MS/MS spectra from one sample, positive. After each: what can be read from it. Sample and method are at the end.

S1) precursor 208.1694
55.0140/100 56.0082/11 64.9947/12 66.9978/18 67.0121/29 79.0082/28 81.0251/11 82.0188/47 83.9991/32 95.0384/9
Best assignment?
Ion formula probably C13H22NO+. A better scan would help confirm this. Much of the strong signal is not assigned to this ion. It comes off at 1.3 min.

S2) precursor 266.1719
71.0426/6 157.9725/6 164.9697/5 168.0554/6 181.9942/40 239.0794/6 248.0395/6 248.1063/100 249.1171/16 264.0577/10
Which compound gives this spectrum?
Ion formula probably C15H24NO3+. A better scan would help confirm this. It comes off at 1.3 min.

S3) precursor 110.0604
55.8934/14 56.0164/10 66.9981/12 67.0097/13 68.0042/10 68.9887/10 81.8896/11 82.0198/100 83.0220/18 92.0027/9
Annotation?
Ion formula probably C6H8NO+. A better scan would help confirm this. Much of the strong signal is not assigned to this ion. It comes off at 1.4 min.

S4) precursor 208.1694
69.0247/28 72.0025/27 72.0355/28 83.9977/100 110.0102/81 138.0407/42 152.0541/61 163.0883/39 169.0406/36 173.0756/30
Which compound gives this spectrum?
Ion formula probably C13H22NO+. A better scan would help confirm this. Much of the strong signal is not assigned to this ion. It comes off at 1.4 min.

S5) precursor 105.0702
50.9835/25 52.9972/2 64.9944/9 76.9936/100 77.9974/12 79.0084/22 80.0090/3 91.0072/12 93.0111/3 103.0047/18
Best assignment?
Ion formula C8H9+; adduct and structure open. A better scan would help confirm this. Much of the strong signal is not assigned to this ion. It comes off at 1.4 min.

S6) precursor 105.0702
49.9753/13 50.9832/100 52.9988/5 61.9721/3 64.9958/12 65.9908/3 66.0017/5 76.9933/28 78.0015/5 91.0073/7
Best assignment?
Ion formula C8H9+; adduct and structure open. A better scan would help confirm this. Much of the strong signal is not assigned to this ion. It comes off at 1.4 min.

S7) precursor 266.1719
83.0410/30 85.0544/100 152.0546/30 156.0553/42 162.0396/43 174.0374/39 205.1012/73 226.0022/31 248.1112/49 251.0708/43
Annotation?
Ion formula probably C15H24NO3+. A better scan would help confirm this. It comes off at 1.4 min.

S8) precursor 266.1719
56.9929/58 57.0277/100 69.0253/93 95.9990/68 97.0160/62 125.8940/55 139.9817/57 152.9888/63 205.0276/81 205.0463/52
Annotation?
Ion formula probably C15H24NO3+. A better scan would help confirm this. Much of the strong signal is not assigned to this ion. It comes off at 1.4 min.

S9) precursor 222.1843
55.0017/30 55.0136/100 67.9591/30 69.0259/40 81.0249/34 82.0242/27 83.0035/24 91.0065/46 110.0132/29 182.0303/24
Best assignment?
Ion formula probably C14H24NO+. Much of the strong signal is not assigned to this ion. It comes off at 1.5 min.

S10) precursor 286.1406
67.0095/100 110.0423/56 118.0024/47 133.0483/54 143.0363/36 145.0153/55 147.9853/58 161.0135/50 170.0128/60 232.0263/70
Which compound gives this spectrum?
Unassigned. It comes off at 1.5 min.

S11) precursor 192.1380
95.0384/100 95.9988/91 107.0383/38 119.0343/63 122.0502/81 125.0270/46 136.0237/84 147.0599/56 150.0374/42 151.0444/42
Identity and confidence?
Ion formula probably C12H18NO+. A better scan would help confirm this. Much of the strong signal is not assigned to this ion. It comes off at 1.5 min.

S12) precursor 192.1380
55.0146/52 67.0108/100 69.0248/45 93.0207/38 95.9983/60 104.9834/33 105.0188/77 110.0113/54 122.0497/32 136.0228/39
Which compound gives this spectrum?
Ion formula probably C12H18NO+. Much of the strong signal is not assigned to this ion. It comes off at 1.5 min.

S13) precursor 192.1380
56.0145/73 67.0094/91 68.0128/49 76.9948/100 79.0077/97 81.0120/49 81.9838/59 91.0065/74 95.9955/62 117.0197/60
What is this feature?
Ion formula probably C12H18NO+. A better scan would help confirm this. Much of the strong signal is not assigned to this ion. It comes off at 1.5 min.

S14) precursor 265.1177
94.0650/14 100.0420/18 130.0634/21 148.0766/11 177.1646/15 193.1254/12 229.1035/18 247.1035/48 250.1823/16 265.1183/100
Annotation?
Ion formula probably C13H17N2O4+. A better scan would help confirm this. It comes off at 1.6 min.

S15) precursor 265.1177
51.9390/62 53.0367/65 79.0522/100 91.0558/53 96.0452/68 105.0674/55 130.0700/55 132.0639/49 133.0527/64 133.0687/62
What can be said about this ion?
Ion formula probably C13H17N2O4+. A better scan would help confirm this. It comes off at 1.6 min.

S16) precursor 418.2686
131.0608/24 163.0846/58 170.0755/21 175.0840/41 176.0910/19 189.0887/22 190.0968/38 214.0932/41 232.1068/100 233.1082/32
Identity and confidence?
No confident match or formula. It comes off at 1.7 min.

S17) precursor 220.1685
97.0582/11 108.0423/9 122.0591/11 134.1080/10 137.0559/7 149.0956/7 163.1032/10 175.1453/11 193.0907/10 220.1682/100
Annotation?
Ion formula probably C14H22NO+. It comes off at 1.7 min.

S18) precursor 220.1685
67.0542/63 [C5H7+ (loss of C9H15NO)] 77.0378/100 [C6H5+ (loss of C8H17NO)] 78.0323/36 [C5H4N+ (loss of C9H18O)] 79.0550/37 [C6H7+ (loss of C8H15NO)] 91.0548/81 [C7H7+ (loss of C7H15NO)] 104.0607/35 108.0395/39 123.0627/45 137.0690/54 163.1078/43
Best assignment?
Ion formula probably C14H22NO+. (p = 0.57). It comes off at 1.7 min.

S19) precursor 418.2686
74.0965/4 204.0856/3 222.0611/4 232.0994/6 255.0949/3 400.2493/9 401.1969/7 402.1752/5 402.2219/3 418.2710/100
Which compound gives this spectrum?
Small ions: 74.0965 C4H12N+. It comes off at 1.7 min.

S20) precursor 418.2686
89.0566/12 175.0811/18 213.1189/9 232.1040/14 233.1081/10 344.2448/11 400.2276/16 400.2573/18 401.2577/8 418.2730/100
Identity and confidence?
Mass differences fit H2O to 400.2573. It comes off at 1.7 min.

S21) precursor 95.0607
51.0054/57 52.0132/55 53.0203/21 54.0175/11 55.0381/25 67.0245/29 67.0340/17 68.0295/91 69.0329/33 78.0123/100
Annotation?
Ion formula probably C5H7N2+. A better scan would help confirm this. Much of the strong signal is not assigned to this ion. It comes off at 1.7 min.

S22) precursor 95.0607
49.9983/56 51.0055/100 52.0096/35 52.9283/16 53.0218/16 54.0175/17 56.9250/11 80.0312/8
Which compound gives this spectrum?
Ion formula probably C5H7N2+. A better scan would help confirm this. Much of the strong signal is not assigned to this ion. It comes off at 1.7 min.

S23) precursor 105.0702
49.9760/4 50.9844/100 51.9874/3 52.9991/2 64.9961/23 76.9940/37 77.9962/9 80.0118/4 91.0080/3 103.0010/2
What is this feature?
Ion formula C8H9+; adduct and structure open. A better scan would help confirm this. Much of the strong signal is not assigned to this ion. It comes off at 1.9 min.

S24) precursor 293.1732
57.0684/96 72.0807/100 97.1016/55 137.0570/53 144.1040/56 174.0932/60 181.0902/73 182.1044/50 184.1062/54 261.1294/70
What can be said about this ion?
Small ions: 97.1016 C7H13+, 72.0807 C4H10N+, 57.0684 C4H9+. It comes off at 1.9 min.

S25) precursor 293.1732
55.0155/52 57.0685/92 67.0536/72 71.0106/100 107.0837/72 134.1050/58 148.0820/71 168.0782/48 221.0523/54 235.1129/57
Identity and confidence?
Small ions: 57.0685 C4H9+. It comes off at 1.9 min.

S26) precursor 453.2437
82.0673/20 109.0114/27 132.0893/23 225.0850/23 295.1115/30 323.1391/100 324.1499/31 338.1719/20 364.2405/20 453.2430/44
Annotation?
No annotation. It comes off at 1.9 min.

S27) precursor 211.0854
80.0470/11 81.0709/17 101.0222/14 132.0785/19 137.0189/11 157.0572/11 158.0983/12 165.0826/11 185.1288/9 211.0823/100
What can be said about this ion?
Small ions: 81.0709 C6H9+. It comes off at 1.9 min.

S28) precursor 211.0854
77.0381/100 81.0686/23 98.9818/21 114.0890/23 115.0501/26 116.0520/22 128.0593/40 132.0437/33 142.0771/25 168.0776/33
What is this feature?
Ion formula C13H11N2O+; adduct and structure open. A better scan would help confirm this. Much of the strong signal is not assigned to this ion. It comes off at 1.9 min.

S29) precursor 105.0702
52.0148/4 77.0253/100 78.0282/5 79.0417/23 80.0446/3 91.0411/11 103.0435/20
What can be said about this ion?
Ion formula probably C8H9+. A better scan would help confirm this. It comes off at 2.0 min.

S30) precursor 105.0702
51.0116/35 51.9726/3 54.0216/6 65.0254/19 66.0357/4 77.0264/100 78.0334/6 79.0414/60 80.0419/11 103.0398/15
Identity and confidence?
Ion formula probably C8H9+. A better scan would help confirm this. Much of the strong signal is not assigned to this ion. It comes off at 2.0 min.

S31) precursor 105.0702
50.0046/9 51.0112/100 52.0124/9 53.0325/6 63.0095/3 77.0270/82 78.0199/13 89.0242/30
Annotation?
Ion formula probably C8H9+. Much of the strong signal is not assigned to this ion. It comes off at 2.0 min.

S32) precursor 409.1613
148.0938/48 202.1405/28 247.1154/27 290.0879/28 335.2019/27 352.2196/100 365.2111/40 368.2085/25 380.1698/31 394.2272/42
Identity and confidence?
Ion formula probably C22H26NaO6+. A better scan would help confirm this. It comes off at 2.0 min.

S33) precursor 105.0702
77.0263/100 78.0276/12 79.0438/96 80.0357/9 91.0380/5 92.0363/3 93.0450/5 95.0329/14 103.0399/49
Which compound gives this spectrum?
Ion formula C8H9+; adduct and structure open. A better scan would help confirm this. It comes off at 2.0 min.

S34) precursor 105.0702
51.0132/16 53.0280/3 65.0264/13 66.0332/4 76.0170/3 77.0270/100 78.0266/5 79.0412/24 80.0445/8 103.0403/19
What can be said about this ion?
Ion formula probably C8H9+. A better scan would help confirm this. Much of the strong signal is not assigned to this ion. It comes off at 2.0 min.

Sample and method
Species: Antarctic bacteria
Instrument: Agilent QTOF
Treatment: untreated control
Medium: CGA
Project: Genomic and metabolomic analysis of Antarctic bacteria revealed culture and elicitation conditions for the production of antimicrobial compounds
Tags: Metabolome, Antarctic, Bacteria
